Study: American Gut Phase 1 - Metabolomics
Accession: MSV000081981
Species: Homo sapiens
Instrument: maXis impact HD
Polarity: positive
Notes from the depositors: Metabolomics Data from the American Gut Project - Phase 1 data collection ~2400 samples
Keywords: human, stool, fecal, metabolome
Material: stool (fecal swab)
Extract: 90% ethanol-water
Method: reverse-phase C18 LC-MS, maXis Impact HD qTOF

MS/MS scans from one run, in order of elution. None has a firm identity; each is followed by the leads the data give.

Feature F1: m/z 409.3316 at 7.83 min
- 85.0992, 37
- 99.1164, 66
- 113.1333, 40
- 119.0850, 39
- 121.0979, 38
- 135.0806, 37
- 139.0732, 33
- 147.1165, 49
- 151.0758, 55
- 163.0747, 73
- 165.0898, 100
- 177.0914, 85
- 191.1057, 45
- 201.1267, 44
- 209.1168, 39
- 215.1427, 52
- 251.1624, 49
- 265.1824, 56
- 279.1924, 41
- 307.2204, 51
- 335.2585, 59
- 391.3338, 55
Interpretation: Ion formula probably C25H45O4+. Estimated probability 0.59.
Peak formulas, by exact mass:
m/z 99.1164 C7H15+
m/z 119.0850 C9H11+
m/z 135.0806 C9H11O+
m/z 147.1165 C11H15+
m/z 151.0758 C9H11O2+
m/z 163.0747 C10H11O2+
m/z 165.0898 C10H13O2+
m/z 177.0914 C11H13O2+
m/z 191.1057 C12H15O2+
m/z 201.1267 C14H17O+
m/z 209.1168 C12H17O3+
m/z 215.1427 C15H19O+
m/z 251.1624 C15H23O3+

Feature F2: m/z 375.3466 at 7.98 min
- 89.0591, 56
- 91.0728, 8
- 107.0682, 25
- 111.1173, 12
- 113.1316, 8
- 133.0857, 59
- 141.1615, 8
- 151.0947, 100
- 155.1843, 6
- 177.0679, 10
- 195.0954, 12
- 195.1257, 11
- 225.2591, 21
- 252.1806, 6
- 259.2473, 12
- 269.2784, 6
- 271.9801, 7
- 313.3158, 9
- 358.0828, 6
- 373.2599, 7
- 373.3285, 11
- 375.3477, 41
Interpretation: Ion formula probably C22H47O4+. A better scan would help confirm this.

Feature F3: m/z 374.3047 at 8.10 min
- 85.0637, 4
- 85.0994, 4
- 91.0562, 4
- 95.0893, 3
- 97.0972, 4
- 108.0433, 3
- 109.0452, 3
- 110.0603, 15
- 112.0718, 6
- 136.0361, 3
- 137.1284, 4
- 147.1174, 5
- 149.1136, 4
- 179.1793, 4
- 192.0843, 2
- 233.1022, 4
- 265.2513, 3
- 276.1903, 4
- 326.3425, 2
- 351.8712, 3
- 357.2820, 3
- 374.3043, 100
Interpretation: Ion formula probably C24H40NO2+. A better scan would help confirm this.

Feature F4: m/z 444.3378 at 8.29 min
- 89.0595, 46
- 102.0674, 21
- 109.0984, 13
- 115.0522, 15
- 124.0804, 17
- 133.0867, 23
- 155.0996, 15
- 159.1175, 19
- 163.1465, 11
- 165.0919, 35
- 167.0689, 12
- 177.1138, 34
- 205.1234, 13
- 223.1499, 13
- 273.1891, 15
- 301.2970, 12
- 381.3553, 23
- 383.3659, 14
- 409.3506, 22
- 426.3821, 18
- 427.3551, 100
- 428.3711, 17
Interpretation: Fragments with one fitting formula: 89.0595 C4H9O2+. Often a marker: 89.0595 (polyethylene glycol unit); isomers are possible.

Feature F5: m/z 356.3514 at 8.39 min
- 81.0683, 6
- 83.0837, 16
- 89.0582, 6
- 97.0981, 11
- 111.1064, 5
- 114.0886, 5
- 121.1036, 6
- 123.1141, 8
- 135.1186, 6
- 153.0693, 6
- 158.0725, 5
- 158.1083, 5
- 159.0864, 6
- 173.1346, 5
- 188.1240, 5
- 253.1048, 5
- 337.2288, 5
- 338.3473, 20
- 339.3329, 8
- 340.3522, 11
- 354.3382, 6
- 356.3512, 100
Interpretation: The ion is C22H46NO2+. A better scan would help confirm this.

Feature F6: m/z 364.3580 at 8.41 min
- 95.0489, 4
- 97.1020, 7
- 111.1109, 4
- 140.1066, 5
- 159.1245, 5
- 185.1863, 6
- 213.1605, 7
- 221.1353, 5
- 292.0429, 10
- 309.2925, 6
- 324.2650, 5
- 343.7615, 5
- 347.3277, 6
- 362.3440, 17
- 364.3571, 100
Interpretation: Ion formula probably C24H46NO+. A better scan would help confirm this.

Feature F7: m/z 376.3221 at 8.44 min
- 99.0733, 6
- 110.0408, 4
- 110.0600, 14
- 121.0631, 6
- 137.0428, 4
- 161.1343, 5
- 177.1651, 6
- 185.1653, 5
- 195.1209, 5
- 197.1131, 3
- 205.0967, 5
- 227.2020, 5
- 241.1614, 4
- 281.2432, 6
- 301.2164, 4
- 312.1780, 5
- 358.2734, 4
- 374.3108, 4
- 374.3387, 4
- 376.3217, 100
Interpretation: Ion formula probably C24H42NO2+. A better scan would help confirm this.

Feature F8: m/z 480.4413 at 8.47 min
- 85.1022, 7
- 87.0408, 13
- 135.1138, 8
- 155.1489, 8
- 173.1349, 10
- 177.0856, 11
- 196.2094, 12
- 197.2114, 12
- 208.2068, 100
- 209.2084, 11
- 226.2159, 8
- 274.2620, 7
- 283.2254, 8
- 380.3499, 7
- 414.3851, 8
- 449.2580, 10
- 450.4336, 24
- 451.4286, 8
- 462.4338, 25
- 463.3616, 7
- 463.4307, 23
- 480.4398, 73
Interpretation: The ion is C30H58NO3+.

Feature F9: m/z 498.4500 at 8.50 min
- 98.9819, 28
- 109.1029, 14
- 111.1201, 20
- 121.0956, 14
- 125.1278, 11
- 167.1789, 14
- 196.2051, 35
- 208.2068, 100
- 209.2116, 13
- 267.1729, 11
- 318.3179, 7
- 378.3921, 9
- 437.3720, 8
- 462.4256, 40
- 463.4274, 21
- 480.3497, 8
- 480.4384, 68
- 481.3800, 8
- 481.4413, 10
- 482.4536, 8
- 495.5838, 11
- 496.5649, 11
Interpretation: The ion is C30H60NO4+. A better scan would help confirm this.

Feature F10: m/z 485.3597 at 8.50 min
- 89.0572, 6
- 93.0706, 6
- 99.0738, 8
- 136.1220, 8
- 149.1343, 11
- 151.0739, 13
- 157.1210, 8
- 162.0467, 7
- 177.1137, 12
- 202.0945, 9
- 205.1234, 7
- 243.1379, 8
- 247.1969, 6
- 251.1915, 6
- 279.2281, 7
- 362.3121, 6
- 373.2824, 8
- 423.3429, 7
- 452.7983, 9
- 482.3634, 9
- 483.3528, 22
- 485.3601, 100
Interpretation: Ion formula probably C29H50NaO4+. Another ion of the same compound would help confirm this.

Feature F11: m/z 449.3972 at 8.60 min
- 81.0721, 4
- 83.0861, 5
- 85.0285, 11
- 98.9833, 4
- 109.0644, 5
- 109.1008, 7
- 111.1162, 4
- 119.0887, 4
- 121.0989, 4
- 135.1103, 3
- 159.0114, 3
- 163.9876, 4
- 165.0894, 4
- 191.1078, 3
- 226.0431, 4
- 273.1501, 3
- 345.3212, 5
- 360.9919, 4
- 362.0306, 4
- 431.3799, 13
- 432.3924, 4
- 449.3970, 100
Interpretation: Ion formula probably C29H53O3+. A better scan would help confirm this.

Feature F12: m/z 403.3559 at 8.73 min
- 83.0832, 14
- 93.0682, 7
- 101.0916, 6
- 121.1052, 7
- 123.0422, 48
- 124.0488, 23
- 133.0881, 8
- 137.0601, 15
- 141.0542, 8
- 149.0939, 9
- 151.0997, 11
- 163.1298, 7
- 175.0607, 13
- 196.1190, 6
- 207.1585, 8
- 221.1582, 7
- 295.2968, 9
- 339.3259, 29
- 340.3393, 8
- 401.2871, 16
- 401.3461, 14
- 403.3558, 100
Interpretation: Ion formula probably C27H47O2+. A better scan would help confirm this.

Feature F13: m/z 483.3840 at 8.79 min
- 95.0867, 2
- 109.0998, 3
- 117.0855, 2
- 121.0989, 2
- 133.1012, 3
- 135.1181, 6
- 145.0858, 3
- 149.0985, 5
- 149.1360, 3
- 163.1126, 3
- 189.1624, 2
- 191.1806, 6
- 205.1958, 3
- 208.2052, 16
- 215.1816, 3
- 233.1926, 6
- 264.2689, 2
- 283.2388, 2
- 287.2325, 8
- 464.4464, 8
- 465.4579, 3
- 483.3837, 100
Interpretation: Ion formula probably C32H51O3+. A better scan would help confirm this.

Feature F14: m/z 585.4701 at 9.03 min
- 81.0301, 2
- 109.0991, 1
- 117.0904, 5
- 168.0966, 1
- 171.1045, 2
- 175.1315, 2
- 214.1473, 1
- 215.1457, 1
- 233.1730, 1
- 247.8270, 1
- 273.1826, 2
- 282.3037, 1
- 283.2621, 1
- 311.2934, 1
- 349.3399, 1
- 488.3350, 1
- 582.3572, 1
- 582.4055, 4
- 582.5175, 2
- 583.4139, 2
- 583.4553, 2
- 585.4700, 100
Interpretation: Fragments with one fitting formula: 117.0904 C6H13O2+.

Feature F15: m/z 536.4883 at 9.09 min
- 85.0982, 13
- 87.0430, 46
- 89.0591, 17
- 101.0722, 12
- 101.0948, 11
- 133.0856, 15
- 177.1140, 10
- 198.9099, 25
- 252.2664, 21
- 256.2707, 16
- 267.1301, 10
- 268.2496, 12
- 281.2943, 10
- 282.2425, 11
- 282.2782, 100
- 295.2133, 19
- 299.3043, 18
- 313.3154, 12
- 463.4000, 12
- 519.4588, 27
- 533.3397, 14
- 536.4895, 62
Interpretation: Ion formula probably C30H66NO6+. Estimated probability 0.59.
Peak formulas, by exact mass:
m/z 87.0430 C4H7O2+
m/z 101.0948 C6H13O+
m/z 282.2425 C17H32NO2+
m/z 282.2782 C18H36NO+
m/z 519.4588 C30H63O6+
m/z 536.4895 precursor

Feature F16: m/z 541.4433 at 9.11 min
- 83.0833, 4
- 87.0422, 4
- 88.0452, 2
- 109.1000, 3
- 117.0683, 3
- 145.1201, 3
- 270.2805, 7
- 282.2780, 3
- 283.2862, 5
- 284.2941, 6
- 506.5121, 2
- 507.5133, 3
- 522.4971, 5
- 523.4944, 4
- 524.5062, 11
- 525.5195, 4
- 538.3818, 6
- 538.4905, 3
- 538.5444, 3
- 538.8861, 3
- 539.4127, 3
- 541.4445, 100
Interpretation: Ion formula probably C30H62NaO6+. Another ion of the same compound would help confirm this.

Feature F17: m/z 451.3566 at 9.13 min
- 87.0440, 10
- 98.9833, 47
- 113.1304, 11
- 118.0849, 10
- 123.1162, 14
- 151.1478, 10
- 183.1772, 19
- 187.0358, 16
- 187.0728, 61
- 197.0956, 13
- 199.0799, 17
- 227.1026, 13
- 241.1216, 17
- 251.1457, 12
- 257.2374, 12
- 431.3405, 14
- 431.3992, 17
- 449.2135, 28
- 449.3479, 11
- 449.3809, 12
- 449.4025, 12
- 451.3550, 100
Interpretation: Ion formula probably C31H47O2+. Much of the strong signal is not assigned to this ion.

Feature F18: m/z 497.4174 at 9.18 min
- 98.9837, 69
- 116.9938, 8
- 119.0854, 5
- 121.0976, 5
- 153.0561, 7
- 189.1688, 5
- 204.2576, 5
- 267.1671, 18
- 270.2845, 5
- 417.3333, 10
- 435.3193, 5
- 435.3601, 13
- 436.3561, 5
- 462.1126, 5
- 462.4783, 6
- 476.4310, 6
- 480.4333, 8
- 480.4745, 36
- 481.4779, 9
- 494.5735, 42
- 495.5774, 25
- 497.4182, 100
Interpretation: Fragments with one fitting formula: 119.0854 C9H11+.

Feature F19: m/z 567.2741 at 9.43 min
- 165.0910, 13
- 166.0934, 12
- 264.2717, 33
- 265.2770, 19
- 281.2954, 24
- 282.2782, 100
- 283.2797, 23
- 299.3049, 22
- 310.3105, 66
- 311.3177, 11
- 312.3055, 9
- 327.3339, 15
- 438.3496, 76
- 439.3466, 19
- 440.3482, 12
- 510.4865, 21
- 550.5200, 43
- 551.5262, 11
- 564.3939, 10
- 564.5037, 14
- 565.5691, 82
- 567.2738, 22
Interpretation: Fragments with one fitting formula: 165.0910 C10H13O2+.

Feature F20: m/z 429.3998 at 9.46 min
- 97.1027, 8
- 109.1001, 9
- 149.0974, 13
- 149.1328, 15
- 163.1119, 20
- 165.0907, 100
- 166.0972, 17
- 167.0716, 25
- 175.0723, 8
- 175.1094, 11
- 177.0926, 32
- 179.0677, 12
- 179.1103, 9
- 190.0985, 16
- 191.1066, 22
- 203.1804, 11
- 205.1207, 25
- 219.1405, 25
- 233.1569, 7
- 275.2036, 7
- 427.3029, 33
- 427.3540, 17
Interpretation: Fragments with one fitting formula: 166.0972 C8H12N3O+, 165.0907 C10H13O2+.

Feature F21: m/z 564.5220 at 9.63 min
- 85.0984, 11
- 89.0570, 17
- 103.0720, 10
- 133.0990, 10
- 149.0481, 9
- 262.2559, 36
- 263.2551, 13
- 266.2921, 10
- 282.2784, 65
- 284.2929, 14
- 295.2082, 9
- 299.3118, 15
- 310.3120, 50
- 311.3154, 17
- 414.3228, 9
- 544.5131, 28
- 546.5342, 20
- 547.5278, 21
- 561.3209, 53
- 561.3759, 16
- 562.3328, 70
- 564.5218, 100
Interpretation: Neutral losses: HF to 544.5131.

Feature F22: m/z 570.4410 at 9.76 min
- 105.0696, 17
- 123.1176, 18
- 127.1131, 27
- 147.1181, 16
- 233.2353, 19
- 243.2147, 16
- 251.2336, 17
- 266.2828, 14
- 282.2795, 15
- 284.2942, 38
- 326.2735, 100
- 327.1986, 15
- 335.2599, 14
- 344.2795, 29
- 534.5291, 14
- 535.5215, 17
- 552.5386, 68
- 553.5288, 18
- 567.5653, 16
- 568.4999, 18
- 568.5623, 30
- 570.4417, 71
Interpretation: Ion formula probably C29H66NO5P2+.
